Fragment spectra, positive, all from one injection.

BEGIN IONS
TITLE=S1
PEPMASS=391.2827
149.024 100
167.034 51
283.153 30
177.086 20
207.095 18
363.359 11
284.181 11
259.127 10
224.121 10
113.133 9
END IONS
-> C24H39O4+; most likely C24H38O4 as [M+H]+. No structure assigned. Class: Benzene and substituted derivatives. (p = 0.84). It comes off at 494 s.
Peaks:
- 167.034 = C8H7O4+
- 149.024 = C8H5O3+
- 113.133 = C8H17+

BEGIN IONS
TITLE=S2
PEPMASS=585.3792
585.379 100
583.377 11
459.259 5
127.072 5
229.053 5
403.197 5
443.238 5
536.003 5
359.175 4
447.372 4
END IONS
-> Tentative composition C30H58NaO7S+. This ion alone may not settle the call. It comes off at 481 s.

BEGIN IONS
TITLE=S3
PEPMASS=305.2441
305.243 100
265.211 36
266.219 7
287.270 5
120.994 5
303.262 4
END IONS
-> Tentative composition C18H34NaO2+. This ion alone may not settle the call. It comes off at 471 s.

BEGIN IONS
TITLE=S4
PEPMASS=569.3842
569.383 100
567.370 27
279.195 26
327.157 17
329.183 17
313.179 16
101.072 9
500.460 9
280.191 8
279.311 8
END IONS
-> Fragments with one fitting formula: 101.072 C4H9N2O+. No confident formula. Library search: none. It comes off at 491 s.

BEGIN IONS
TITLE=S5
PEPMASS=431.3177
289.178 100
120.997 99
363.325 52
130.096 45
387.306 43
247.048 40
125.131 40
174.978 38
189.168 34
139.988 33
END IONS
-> Fragments with one fitting formula: 130.096 C5H12N3O+, 125.131 C9H17+. No confident formula. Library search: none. It comes off at 473 s.

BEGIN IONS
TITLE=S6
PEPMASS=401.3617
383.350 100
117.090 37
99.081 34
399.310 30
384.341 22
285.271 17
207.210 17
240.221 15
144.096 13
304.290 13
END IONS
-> Tentative composition C24H49O4+. (p = 0.84). It comes off at 498 s.
Peaks:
- 383.350 = C24H47O3+ (loss of H2O)
- 207.210 = C15H27+ (loss of C9H22O4)
- 117.090 = C6H13O2+
- 99.081 = C6H11O+

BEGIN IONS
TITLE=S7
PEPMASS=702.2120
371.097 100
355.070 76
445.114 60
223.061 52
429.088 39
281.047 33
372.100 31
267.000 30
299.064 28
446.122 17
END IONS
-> Reads as siloxane background ion. (p = 0.95). It comes off at 506 s.

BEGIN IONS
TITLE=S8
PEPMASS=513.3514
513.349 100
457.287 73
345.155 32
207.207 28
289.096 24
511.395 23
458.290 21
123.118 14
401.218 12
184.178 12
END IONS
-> Losses from the precursor: C4H8 to 457.287. Fragments with one fitting formula: 123.118 C9H15+. No confident formula. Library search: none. It comes off at 506 s.

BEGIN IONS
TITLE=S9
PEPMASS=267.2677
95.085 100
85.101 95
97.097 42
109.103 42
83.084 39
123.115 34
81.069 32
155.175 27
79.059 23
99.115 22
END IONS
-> Composition C18H35O+; not identified further. A better scan would help confirm this. It comes off at 487 s.

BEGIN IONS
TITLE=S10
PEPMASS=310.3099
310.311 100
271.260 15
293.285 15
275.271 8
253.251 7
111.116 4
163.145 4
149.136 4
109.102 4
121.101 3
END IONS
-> Tentative composition C20H40NO+. (p = 0.84). It comes off at 469 s.
Peaks:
- 310.311 = precursor
- 293.285 = C20H37O+ (loss of NH3)
- 275.271 = C20H35+ (loss of H2O + NH3)
- 253.251 = C17H33O+ (loss of C3H7N)
- 121.101 = C9H13+ (loss of C11H27NO)
- 111.116 = C8H15+ (loss of C12H25NO)
- 109.102 = C8H13+

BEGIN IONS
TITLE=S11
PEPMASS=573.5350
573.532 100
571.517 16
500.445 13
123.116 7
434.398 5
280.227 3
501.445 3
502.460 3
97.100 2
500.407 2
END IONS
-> Ranked ion formulas (unconfirmed): C37H69N2O2+ 0.56. If C37H69N2O2+: main product ions: 502.460 C33H60NO2+, 500.445 C33H58NO2+, 434.398 C28H52NO2+, 280.227 C17H30NO2+, 123.116 C9H15+, 97.100 C7H13+. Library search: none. It comes off at 489 s.

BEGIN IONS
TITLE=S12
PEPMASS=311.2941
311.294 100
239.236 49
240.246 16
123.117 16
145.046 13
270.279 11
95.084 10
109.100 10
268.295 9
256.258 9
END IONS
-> C20H39O2+; most likely C20H38O2 as [M+H]+. No structure assigned. It comes off at 478 s.

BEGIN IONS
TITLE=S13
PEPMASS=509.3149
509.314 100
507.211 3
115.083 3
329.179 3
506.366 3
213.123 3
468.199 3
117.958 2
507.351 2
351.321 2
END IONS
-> Composition C30H47NaO3P+; not identified further. This ion alone may not settle the call. It comes off at 505 s.

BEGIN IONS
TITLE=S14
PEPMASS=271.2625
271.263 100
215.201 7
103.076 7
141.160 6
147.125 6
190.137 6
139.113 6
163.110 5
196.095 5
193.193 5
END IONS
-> Tentative composition C17H35O2+. A better scan would help confirm this. It comes off at 469 s.

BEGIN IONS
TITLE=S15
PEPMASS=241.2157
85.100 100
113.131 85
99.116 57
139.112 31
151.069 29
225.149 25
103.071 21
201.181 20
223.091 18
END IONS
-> Composition C15H29O2+; not identified further. A better scan would help confirm this. (p = 0.98). It comes off at 468 s.
Peaks:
- 139.112 = C9H15O+ (loss of C6H14O)
- 113.131 = C8H17+ (loss of C7H12O2)
- 99.116 = C7H15+ (loss of C8H14O2)
- 85.100 = C6H13+ (loss of C9H16O2)

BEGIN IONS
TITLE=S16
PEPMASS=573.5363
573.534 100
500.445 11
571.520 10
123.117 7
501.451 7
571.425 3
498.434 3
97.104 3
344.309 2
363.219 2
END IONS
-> Fragments with one fitting formula: 123.117 C9H15+. Ranked ion formulas (unconfirmed): C37H69N2O2+ 0.37. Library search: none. It comes off at 488 s.

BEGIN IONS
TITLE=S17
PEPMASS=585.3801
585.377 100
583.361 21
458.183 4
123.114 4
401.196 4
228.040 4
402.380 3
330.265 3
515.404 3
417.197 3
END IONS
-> Tentative composition C30H58NaO7S+. This ion alone may not settle the call. It comes off at 480 s.

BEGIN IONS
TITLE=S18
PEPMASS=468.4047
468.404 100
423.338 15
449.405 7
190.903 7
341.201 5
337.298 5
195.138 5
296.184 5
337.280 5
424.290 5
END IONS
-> Tentative composition C28H54NO4+. A better scan would help confirm this. It comes off at 501 s.

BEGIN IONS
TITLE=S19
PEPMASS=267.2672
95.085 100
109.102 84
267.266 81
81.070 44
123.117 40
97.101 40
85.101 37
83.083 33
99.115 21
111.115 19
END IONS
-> Fragments with one fitting formula: 123.117 C9H15+, 109.102 C8H13+, 97.101 C7H13+, 95.085 C7H11+, 85.101 C6H13+, 81.070 C6H9+. Ranked ion formulas (unconfirmed): C18H35O+ 0.49. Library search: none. It comes off at 484 s.

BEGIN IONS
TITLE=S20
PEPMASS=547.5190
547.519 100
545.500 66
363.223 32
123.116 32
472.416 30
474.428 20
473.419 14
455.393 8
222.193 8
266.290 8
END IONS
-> Tentative composition C35H67N2O2+. A better scan would help confirm this. It comes off at 495 s.

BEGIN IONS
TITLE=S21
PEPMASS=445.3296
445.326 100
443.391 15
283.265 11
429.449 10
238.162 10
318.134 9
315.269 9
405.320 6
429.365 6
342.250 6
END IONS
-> Tentative composition C26H46NaO4+. This ion alone may not settle the call. It comes off at 504 s.

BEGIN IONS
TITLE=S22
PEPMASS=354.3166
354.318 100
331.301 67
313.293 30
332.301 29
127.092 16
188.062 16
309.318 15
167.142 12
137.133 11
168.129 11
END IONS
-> Fragments with one fitting formula: 137.133 C10H17+. No confident formula. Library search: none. It comes off at 476 s.

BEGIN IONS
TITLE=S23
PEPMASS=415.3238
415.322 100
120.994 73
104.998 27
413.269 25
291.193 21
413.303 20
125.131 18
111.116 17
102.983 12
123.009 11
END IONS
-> Tentative composition C27H43O3+. A better scan would help confirm this. It comes off at 485 s.

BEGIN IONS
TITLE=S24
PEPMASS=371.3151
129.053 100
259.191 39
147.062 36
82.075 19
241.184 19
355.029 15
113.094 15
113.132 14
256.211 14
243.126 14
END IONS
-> Composition C22H43O4+; not identified further. Much of the strong signal is not assigned to this ion. It comes off at 493 s.

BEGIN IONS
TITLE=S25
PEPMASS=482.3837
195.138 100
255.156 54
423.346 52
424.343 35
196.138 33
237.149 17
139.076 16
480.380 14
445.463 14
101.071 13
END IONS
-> Tentative composition C28H52NO5+. A better scan would help confirm this. Much of the strong signal is not assigned to this ion. It comes off at 502 s.

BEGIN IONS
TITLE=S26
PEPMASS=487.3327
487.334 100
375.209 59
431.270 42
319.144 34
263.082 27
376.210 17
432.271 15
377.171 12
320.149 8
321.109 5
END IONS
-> C30H48O3P+; most likely C30H47O3P as [M+H]+. No structure assigned. Class: Benzene and substituted derivatives. A better scan would help confirm this. (p = 0.75). It comes off at 505 s.
Ranked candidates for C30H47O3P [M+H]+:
- CCP(=O)(Oc1ccc(C(C)(C)C)cc1C(C)(C)C)Oc1ccc(C(C)(C)C)cc1C(C)(C)C (in silico) (0.10)
- bis(2,4-ditert-butylphenyl) ethyl phosphite, CCOP(Oc1ccc(C(C)(C)C)cc1C(C)(C)C)Oc1ccc(C(C)(C)C)cc1C(C)(C)C (0.04)
- bis(2,4-ditert-butyl-6-methylphenyl) hydrogen phosphite, Cc1cc(C(C)(C)C)cc(C(C)(C)C)c1OP(O)Oc1c(C)cc(C(C)(C)C)cc1C(C)(C)C (0.03)
- none of these (0.83)
Peaks:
- 487.334 = precursor
- 431.270 = C26H40O3P+ (loss of C4H8)
- 375.209 = C22H32O3P+ (loss of C8H16)
- 319.144 = C18H24O3P+ (loss of C12H24)
- 263.082 = C14H16O3P+

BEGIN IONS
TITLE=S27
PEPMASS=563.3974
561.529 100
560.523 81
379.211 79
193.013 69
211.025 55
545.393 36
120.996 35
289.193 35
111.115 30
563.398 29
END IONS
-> Tentative composition C33H55O7+. A better scan would help confirm this. Much of the strong signal is not assigned to this ion. It comes off at 476 s.

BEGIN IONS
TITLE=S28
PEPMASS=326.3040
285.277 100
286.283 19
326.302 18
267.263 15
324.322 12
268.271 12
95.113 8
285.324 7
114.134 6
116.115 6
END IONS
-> Composition C20H40NO2+; not identified further. A better scan would help confirm this. (p = 0.96). It comes off at 487 s.
Peaks:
- 326.302 = precursor
- 285.277 = C18H37O2+ (loss of C2H3N)

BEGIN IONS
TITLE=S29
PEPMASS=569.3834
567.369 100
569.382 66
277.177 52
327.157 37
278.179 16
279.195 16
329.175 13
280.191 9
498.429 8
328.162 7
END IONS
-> Tentative composition C35H53O6+. A better scan would help confirm this. It comes off at 472 s.

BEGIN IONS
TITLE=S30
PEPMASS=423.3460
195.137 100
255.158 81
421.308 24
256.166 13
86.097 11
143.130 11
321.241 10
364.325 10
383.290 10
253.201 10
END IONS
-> Fragments with one fitting formula: 86.097 C5H12N+. No confident formula. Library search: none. It comes off at 502 s.

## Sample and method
Sample origin: Homo sapiens
Acquired on: maXis
Sample: material: saliva; method: C18 reverse phase, ESI positive, maXis; dentition stage: Mixed; extract: methanol-water (4:1); clinical group: healthy, caries free
Data set: Children Saliva
Accession: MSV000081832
